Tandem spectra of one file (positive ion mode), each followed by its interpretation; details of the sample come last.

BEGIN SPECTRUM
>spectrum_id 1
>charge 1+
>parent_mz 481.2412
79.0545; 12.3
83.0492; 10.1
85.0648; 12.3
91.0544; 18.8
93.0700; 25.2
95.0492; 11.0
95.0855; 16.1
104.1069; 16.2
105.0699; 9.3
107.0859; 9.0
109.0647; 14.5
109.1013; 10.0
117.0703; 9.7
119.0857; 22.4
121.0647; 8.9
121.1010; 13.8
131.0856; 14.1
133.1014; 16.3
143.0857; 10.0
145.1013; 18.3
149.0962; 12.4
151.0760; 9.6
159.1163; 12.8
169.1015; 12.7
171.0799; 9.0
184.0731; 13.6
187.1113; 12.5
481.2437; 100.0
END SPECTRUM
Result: Small ions: 169.1015 C13H13+, 149.0962 C10H13O+, 145.1013 C11H13+, 143.0857 C11H11+, 133.1014 C10H13+, 131.0856 C10H11+, 121.1010 C9H13+, 121.0647 C8H9O+, 119.0857 C9H11+, 117.0703 C9H9+, 109.1013 C8H13+, 109.0647 C7H9O+, 107.0859 C8H11+, 105.0699 C8H9+, 104.1069 C5H14NO+, 95.0855 C7H11+, 95.0492 C6H7O+, 93.0700 C7H9+, 91.0544 C7H7+, 85.0648 C5H9O+, 83.0492 C5H7O+, 79.0545 C6H7+. Retention 498 s.

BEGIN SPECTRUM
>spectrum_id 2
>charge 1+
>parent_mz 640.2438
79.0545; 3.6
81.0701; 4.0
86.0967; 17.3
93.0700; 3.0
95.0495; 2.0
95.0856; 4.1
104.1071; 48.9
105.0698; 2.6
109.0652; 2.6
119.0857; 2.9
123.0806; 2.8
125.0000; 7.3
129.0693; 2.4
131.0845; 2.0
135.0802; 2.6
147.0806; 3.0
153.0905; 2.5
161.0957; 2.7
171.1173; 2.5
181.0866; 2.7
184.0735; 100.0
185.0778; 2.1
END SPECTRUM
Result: Small ions: 104.1071 C5H14NO+, 86.0967 C5H12N+. Retention 509 s.

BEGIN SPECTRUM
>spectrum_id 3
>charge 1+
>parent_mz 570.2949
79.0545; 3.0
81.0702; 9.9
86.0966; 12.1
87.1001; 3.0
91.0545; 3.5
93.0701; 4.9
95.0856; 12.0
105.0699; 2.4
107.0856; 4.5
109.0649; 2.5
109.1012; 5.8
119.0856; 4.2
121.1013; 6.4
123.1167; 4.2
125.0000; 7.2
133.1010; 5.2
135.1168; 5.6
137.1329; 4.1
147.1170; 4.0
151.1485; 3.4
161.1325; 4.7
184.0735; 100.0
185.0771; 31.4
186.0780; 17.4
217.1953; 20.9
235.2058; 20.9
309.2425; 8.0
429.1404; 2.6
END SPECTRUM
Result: Small ions: 135.1168 C10H15+, 133.1010 C10H13+, 121.1013 C9H13+, 109.1012 C8H13+, 95.0856 C7H11+, 86.0966 C5H12N+, 81.0702 C6H9+. Retention 587 s.

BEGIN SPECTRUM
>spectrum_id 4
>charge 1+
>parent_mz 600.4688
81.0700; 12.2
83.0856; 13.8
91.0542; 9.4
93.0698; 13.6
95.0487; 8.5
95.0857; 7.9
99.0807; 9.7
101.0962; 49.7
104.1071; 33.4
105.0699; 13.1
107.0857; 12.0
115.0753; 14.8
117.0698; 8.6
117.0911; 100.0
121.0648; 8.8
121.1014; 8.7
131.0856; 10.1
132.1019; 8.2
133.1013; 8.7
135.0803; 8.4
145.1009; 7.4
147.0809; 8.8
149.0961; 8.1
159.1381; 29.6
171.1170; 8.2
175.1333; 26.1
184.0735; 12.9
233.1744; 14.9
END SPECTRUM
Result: Small ions: 171.1170 C13H15+, 159.1381 C9H19O2+, 149.0961 C10H13O+, 145.1009 C11H13+, 135.0803 C9H11O+, 133.1013 C10H13+, 132.1019 C6H14NO2+, 131.0856 C10H11+, 121.1014 C9H13+, 121.0648 C8H9O+, 117.0911 C6H13O2+, 117.0698 C9H9+, 115.0753 C6H11O2+, 107.0857 C8H11+, 105.0699 C8H9+, 104.1071 C5H14NO+, 101.0962 C6H13O+, 99.0807 C6H11O+, 95.0857 C7H11+, 93.0698 C7H9+, 91.0542 C7H7+, 83.0856 C6H11+, 81.0700 C6H9+. Retention 618 s.

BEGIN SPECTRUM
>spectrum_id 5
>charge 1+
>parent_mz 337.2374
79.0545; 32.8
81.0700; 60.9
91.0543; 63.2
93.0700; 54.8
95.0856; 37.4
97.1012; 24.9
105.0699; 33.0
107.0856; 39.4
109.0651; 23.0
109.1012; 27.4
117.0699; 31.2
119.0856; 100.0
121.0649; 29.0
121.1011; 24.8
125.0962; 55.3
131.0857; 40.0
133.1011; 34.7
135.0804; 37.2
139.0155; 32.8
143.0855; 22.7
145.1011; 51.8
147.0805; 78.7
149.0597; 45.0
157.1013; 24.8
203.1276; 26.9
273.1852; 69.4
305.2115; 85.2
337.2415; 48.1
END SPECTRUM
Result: C20H33O4+; most likely C20H32O4 as [M+H]+. No structure assigned. Retention 626 s.
Structure candidates for C20H32O4 [M+H]+, most likely first: methyl 16-methoxy-9-oxooctadeca-10,12,14-trienoate, CCC(C=CC=CC=CC(=O)CCCCCCCC(=O)OC)OC (24%) | not listed (76%)
Annotated peaks: 79.0545: C6H7+ | 81.0700: C6H9+ | 91.0543: C7H7+ | 93.0700: C7H9+ | 95.0856: C7H11+ | 97.1012: C7H13+ | 105.0699: C8H9+ | 107.0856: C8H11+ | 109.0651: C7H9O+ | 109.1012: C8H13+ | 117.0699: C9H9+ | 119.0856: C9H11+ | 121.0649: C8H9O+ | 121.1011: C9H13+ | 125.0962: C8H13O+ | 131.0857: C10H11+ | 133.1011: C10H13+ | 135.0804: C9H11O+ | 143.0855: C11H11+ | 145.1011: C11H13+ | 147.0805: C10H11O+ | 149.0597: C9H9O2+ | 157.1013: C12H13+ | 203.1276: C10H19O4+ | 273.1852: C18H25O2+ loss of C2H8O2 | 305.2115: C19H29O3+ loss of CH4O | 337.2415: C20H33O4+ (precursor)

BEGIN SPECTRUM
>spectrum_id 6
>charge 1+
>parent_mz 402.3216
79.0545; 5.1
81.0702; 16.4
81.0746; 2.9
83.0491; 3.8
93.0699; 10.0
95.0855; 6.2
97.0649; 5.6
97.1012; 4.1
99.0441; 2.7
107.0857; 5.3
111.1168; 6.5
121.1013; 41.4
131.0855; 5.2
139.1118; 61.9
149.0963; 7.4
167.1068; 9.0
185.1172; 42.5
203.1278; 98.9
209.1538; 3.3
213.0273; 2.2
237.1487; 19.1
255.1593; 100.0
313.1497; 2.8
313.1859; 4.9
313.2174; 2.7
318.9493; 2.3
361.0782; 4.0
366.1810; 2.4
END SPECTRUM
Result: C22H44NO5+; most likely C22H40O5 as [M+NH4]+. No structure assigned. Retention 663 s.
Annotated peaks: 79.0545: C6H7+ | 81.0702: C6H9+ | 93.0699: C7H9+ | 95.0855: C7H11+ | 97.0649: C6H9O+ | 97.1012: C7H13+ | 107.0857: C8H11+ | 111.1168: C8H15+ | 121.1013: C9H13+ | 131.0855: C10H11+ | 139.1118: C9H15O+ | 149.0963: C10H13O+ | 167.1068: C10H15O2+ | 185.1172: C10H17O3+ | 203.1278: C10H19O4+

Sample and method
Source given for the study: Ocean Environmental Samples
MS platform: Q Exactive
Method: Q Exactive
Title: 220420 EcoHABMBARI0421 EnvMetabOrbi
